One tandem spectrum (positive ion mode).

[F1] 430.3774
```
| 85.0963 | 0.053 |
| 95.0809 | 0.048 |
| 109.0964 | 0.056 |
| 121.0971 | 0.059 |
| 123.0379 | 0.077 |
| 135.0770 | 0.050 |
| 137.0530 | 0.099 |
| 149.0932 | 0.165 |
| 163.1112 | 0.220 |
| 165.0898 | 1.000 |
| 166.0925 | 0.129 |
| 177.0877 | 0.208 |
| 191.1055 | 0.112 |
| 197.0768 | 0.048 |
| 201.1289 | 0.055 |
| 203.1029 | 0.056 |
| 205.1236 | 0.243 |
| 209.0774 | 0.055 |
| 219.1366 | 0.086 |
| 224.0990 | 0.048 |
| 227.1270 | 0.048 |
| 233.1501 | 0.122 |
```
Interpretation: Best ion formula, uncertain: C29H49O2+. What was isolated is the M+1 isotope of that ion. It comes off at 12.2 min.

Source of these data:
Source: Homo sapiens
MS platform: maXis
Sample metadata: material: sputum; clinical group: cystic fibrosis; extract: ethyl acetate and methanol; method: Bruker maXis Impact II, C18 reversed-phase LC-MS/MS
Study: Longitudinal CF Sputum Samples
